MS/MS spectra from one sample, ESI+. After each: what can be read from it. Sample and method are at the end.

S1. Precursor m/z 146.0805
(55.0539,2998) C4H7+ loss of C2H5NO3
(55.9339,1656)
(56.0491,2725) C3H6N+ loss of C3H6O3
(56.9644,2136)
(58.9945,1735)
(70.0646,2346) C4H8N+ loss of C2H4O3
(81.0327,3594) C5H5O+ loss of CH7NO2
(82.0644,5835) C5H8N+ loss of CH2O2 + H2O
(83.0484,3438) C5H7O+ loss of CH5NO2
(84.0437,2390) C4H6NO+ loss of C2H6O2
(84.9589,1854)
(86.0593,2908) C4H8NO+ loss of C2H4O2
(91.0535,5381)
(100.0208,2151)
(100.0467,2869)
(100.0749,8545) C5H10NO+ loss of CH2O2
(100.1112,2131)
(110.0592,2000) C6H8NO+ loss of 2 H2O
(117.0563,1913)
(118.0642,10000)
(128.0698,4331) C6H10NO2+ loss of H2O
(146.0803,3789) C6H12NO3+ precursor
Call: Tentative composition C6H12NO3+. Confidence 0.51. Observed at 260 s.

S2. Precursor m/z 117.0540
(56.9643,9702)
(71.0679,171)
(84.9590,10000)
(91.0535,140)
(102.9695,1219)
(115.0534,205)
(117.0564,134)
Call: Tentative composition C5H9O3+. This spectrum alone may not be enough to confirm it. Some main peaks are unassigned, so the spectrum may be mixed. Observed at 260 s.

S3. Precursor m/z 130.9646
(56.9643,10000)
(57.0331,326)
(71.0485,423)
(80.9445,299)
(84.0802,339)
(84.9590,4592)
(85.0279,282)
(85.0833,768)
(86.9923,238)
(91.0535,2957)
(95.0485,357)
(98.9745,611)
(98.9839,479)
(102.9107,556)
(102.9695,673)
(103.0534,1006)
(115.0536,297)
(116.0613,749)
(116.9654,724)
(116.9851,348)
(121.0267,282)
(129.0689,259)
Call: Reads as calcium adduct ion (CaC2H3O4+). This scan alone may not settle the call. Confidence 0.83. Observed at 260 s.

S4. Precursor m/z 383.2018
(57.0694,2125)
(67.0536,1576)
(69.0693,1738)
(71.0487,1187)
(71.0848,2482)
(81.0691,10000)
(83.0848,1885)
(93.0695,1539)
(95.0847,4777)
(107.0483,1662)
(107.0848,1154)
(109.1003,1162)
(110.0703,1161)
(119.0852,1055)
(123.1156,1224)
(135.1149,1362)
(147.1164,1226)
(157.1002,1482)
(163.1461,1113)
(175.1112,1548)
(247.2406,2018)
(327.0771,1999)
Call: Tentative formulas, best first: C24H31O2S+ 0.13. By mass alone: 157.1002 C12H13+, 123.1156 C9H15+, 119.0852 C9H11+, 110.0703 C5H8N3+, 109.1003 C8H13+, 107.0848 C8H11+, 107.0483 C7H7O+, 95.0847 C7H11+, 93.0695 C7H9+, 83.0848 C6H11+, 81.0691 C6H9+, 71.0848 C5H11+, 71.0487 C4H7O+, 69.0693 C5H9+, 67.0536 C5H7+, 57.0694 C4H9+. Observed at 260 s.

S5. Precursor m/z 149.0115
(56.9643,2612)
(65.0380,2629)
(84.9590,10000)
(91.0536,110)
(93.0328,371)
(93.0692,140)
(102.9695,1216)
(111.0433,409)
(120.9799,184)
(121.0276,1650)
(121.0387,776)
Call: Neutral losses: C2H6O to 102.9695. Observed at 261 s.

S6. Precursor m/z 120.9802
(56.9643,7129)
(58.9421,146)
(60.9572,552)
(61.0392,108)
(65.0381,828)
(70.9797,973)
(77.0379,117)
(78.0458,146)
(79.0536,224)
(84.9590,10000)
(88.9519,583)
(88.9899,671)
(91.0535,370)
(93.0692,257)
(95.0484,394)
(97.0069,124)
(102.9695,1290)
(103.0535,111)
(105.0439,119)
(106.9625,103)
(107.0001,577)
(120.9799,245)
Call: Reads as calcium adduct ion (CaCH5O4+). Confidence 0.56. Observed at 262 s.

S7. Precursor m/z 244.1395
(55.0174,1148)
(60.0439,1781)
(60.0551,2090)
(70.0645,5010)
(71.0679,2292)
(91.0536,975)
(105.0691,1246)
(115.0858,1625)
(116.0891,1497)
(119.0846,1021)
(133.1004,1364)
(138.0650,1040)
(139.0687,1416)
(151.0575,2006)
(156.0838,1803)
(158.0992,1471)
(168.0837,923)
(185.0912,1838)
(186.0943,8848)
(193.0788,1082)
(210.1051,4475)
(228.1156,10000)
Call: The ion is C9H18N5O3+. This scan alone may not settle the call. Some main peaks are unassigned, so the spectrum may be mixed. Observed at 263 s.

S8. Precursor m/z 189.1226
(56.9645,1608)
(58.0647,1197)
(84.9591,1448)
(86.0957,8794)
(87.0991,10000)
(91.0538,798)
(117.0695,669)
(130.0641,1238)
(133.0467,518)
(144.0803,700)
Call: The ion is C8H17N2O3+. Some main peaks are unassigned, so the spectrum may be mixed. Observed at 263 s.

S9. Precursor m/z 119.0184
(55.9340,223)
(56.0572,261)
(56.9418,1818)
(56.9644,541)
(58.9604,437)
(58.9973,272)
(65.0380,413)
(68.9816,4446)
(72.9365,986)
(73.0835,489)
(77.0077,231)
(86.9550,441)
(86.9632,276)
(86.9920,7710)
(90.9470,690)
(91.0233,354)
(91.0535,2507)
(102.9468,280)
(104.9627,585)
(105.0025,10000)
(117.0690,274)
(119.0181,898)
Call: Reads as magnesium adduct ion (MgC2H7O4+). Confidence 0.87. Observed at 265 s.

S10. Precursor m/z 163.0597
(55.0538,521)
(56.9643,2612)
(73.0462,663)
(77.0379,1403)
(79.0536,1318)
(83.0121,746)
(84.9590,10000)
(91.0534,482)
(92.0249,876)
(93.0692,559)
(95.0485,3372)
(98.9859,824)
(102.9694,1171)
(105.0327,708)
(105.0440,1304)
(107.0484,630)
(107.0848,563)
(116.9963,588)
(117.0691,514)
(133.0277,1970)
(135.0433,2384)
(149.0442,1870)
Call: Tentative composition C6H11O5+. Some main peaks are unassigned, so the spectrum may be mixed. Observed at 265 s.

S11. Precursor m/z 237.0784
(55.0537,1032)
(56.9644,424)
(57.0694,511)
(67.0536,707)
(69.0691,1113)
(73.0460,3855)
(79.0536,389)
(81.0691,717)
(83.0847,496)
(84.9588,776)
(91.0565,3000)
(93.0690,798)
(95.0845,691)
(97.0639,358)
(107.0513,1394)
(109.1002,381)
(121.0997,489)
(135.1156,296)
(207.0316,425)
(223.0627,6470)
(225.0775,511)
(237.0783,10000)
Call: Likely siloxane background ion. Confidence 0.95. Observed at 265 s.

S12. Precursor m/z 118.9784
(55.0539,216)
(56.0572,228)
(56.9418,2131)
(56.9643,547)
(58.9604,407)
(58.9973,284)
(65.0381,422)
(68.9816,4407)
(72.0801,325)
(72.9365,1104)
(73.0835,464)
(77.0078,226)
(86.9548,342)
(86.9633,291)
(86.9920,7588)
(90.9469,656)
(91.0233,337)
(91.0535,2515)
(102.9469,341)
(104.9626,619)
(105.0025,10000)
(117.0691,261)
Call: Reads as iron adduct ion (FeC2H7O2+). This scan alone may not settle the call. Confidence 0.95. Observed at 266 s.

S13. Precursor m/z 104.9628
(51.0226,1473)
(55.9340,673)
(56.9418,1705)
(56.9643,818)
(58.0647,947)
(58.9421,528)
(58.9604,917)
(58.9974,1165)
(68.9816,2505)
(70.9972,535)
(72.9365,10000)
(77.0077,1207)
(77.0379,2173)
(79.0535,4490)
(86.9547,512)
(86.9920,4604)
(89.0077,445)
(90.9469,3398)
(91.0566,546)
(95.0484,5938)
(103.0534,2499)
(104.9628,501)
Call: Neutral losses: CH4O to 72.9365. Observed at 266 s.

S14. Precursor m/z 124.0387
(53.0382,860) C4H5+ loss of C2HNO2
(54.0416,404)
(55.0288,345)
(59.9298,1445)
(59.9399,567)
(67.0537,385)
(68.0490,1735) C4H6N+ loss of C2O2
(69.0442,409)
(69.9825,324)
(78.0331,1089) C5H4N+ loss of CH2O2
(79.0536,774)
(80.0488,3582) C5H6N+ loss of CO2
(81.0522,4448)
(82.0645,404)
(95.0486,389)
(96.0436,8975) C5H6NO+ loss of CO
(96.0801,670)
(97.0469,1240)
(106.0038,454)
(106.0643,346)
(112.0385,7656)
(124.0384,10000) C6H6NO2+ precursor
Call: C6H6NO2+; most likely C6H5NO2 as [M+H]+. No structure assigned. Confidence 0.81. Observed at 266 s.

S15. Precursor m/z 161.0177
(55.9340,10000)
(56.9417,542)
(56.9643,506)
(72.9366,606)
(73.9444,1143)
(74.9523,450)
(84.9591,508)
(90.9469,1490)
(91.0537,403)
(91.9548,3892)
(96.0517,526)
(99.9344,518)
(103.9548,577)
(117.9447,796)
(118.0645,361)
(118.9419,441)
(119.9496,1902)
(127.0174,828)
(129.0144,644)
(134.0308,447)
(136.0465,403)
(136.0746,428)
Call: Likely inorganic or metal-containing ion. Confidence 0.80. Observed at 267 s.

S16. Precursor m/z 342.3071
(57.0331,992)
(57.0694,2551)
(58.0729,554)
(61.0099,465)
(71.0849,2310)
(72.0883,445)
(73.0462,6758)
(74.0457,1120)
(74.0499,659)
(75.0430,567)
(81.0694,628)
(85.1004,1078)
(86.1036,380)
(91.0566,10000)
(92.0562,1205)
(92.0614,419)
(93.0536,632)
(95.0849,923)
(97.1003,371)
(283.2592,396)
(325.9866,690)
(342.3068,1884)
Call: The ion is C21H41O3+. What was isolated is the M+1 isotope of that ion. Observed at 267 s.

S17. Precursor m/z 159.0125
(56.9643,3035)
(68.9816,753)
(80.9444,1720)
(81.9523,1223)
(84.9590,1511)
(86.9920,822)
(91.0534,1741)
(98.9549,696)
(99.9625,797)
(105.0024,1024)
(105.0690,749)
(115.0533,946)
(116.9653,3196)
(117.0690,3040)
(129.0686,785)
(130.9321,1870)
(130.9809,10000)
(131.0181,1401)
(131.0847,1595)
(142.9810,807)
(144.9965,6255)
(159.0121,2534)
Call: Neutral losses: CO to 131.0181, C2H4 to 130.9809, C3H6 to 116.9653. Observed at 267 s.

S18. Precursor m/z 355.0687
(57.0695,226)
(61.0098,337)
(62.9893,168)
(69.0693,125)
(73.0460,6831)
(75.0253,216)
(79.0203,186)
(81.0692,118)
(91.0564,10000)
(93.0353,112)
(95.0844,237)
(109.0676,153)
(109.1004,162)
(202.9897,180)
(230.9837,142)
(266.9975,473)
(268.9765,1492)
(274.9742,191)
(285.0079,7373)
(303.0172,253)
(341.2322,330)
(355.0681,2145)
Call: Likely siloxane background ion. Confidence 0.95. Observed at 268 s.

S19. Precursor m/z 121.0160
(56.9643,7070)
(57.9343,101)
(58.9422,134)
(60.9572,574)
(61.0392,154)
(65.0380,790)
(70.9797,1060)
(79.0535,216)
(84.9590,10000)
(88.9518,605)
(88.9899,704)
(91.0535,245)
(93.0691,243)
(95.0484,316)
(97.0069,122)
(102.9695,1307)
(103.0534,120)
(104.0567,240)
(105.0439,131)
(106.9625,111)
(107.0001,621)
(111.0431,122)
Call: Reads as calcium adduct ion (CaC2H9O3+). Confidence 0.84. Observed at 268 s.

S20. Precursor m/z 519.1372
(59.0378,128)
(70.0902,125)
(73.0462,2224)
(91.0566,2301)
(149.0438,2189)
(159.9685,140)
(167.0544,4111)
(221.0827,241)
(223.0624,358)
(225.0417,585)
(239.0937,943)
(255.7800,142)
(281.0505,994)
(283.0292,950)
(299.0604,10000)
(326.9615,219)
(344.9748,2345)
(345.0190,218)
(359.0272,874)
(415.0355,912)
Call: Likely siloxane background ion. Confidence 0.95. Observed at 269 s.

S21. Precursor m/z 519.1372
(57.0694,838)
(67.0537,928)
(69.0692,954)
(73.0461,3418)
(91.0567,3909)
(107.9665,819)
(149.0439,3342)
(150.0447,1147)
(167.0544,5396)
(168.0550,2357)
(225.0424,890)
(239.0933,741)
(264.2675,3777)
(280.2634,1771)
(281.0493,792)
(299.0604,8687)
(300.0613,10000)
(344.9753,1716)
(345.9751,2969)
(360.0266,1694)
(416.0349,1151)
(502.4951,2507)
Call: Likely siloxane background ion. This scan alone may not settle the call. Confidence 0.93. Observed at 269 s.

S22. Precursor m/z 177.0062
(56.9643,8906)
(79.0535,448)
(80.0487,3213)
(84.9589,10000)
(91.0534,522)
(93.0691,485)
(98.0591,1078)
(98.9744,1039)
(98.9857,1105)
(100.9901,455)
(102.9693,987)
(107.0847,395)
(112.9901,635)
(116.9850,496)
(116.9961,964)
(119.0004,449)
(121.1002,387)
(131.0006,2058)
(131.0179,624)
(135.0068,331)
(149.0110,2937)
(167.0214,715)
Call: Reads as calcium adduct ion (CaC4H9O5+). Confidence 0.90. Observed at 270 s.

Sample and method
Organism: Homo sapiens
Acquired on: Orbitrap Fusion Lumos
Method: C18 HSS T3, positive mode
Extract: cold ethanol protein precipitation
Material: plasma (NIST RM 8231 suite)
Group: suite 3 material B
Data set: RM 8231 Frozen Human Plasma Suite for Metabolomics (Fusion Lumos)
